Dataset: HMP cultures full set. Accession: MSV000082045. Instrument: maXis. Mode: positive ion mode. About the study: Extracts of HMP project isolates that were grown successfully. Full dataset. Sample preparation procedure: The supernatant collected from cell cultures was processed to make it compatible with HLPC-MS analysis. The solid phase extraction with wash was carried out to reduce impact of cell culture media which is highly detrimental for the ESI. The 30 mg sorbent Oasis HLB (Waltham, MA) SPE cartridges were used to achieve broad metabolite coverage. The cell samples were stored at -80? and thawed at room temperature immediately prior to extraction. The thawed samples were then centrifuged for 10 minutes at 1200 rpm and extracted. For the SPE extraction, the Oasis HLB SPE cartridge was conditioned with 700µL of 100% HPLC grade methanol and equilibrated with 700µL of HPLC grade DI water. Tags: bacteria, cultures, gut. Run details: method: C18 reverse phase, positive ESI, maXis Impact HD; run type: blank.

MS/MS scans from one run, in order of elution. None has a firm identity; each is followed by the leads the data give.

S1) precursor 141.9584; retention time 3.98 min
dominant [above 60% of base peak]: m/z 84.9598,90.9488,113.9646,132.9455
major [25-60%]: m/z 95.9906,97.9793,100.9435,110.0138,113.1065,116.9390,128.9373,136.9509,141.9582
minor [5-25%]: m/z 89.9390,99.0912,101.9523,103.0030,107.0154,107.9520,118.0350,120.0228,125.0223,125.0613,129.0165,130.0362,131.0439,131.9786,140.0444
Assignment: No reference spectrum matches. Formula: undetermined.

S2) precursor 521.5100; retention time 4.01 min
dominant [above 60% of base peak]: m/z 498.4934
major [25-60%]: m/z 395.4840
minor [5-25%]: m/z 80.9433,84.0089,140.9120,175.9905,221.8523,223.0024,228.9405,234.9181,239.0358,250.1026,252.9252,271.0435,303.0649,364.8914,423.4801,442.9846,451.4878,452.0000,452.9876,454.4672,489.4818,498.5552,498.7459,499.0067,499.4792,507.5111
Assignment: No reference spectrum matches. Formula: undetermined. Precursor loses CH4O to 489.4818. Fragments with one fitting formula: 84.0089 C3H2NO2+.

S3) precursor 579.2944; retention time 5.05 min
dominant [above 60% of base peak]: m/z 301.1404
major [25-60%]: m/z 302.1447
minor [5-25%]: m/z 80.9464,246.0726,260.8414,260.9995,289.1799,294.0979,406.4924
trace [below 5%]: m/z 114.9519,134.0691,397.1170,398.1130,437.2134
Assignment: Ion formula probably C32H44NaO8+. Another ion of the same compound would help confirm this.
Assigned peaks: 289.1799 C18H25O3+ | 260.9995 C10H6NaO7+

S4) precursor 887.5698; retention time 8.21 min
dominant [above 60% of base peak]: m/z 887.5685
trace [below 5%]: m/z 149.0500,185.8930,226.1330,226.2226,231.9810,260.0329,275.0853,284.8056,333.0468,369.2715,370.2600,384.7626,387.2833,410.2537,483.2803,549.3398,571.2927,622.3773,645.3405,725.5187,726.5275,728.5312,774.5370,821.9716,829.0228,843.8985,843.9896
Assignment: Ion formula probably C45H84NaO15+.
Assigned peaks: 887.5685 C45H84NaO15+ (precursor) | 645.3405 C30H54NaO13+ | 549.3398 C29H50NaO8+ | 483.2803 C22H43O11+ | 387.2833 C23H40NaO3+ | 333.0468 C12H13O11+

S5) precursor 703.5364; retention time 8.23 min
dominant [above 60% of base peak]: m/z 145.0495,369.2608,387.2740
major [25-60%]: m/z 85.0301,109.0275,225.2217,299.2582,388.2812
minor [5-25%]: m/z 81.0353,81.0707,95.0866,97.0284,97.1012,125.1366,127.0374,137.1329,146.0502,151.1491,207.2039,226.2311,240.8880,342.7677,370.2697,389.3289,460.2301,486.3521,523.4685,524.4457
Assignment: Ion C39H75O10+, likely [M+H]+ of C39H74O10; structure open.
Assigned peaks: 523.4685 C33H63O4+ | 387.2740 C21H39O6+ | 369.2608 C21H37O5+ | 299.2582 C18H35O3+ | 225.2217 C15H29O+ | 145.0495 C6H9O4+ | 137.1329 C10H17+ | 127.0374 C6H7O3+ | 109.0275 C6H5O2+ | 97.1012 C7H13+ | 97.0284 C5H5O2+ | 81.0707 C6H9+

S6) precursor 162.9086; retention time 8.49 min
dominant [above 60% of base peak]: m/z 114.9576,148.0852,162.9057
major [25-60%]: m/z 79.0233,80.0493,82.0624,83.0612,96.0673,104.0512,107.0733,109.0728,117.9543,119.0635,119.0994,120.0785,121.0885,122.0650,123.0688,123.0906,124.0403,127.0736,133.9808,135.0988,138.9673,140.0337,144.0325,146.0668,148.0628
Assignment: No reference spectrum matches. Formula: undetermined.

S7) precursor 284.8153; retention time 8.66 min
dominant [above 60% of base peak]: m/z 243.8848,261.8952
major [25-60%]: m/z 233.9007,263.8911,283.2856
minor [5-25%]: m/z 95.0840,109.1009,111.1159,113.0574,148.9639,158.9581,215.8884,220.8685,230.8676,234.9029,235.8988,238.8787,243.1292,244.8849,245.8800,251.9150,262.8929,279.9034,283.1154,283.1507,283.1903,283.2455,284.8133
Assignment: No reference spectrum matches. Formula: undetermined.

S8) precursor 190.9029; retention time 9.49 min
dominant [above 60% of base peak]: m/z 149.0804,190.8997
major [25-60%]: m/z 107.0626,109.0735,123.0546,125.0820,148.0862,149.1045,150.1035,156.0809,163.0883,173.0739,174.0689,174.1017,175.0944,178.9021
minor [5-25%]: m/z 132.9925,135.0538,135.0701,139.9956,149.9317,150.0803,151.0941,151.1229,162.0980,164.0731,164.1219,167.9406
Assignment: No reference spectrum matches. Formula: undetermined.
